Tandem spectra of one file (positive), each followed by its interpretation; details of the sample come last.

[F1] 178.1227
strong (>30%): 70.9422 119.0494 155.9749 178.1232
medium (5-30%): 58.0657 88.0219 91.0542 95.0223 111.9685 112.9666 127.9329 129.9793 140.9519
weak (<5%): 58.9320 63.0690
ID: Best ion formula, uncertain: C11H16NO+. Retention 298 s.

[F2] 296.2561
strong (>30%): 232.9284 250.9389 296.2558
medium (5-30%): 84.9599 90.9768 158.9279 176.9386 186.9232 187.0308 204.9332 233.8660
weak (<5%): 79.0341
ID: Reads as inorganic or metal-containing ion. Retention 300 s.

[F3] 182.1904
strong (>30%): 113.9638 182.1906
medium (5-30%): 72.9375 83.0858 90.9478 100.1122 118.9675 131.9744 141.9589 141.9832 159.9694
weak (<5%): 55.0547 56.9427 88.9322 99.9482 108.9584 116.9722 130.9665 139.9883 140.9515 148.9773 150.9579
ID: Composition C12H24N+; not identified further. Retention 297 s.

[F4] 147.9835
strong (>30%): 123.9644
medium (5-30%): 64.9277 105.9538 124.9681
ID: Reads as inorganic or metal-containing ion. Retention 299 s.

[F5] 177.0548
strong (>30%): 149.0235 [C8H5O3+]
medium (5-30%): 61.9569 83.8996 88.0220 89.0595 91.0547 [C7H7+] 111.9685 115.9346 119.0493 [C8H7O+] 135.0440 [C8H7O2+] 153.9383 154.0112
ID: Likely Monoethyl phthalate, CCOC(=O)c1ccccc1C(=O)O (C10H10O4, [M+H-H2O]+). Retention 300 s.
Chance of each structure for C10H10O4 [M+H-H2O]+: Monoethyl phthalate, CCOC(=O)c1ccccc1C(=O)O 0.71; something else 0.29

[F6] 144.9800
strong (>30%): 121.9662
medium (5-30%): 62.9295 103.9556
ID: Reads as inorganic or metal-containing ion. A better scan would help confirm this. Retention 304 s.

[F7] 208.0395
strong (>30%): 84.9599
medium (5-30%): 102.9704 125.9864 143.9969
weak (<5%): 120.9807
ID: Reads as calcium adduct ion (CaC7H10N3O2+). Retention 299 s.

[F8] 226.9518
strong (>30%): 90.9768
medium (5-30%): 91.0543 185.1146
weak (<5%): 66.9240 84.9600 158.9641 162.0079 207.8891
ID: Reads as inorganic or metal-containing ion. Retention 301 s.

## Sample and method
Mass spectrometer: Q Exactive
Run type: blank
Study: ONR Primary - Rat - fecal
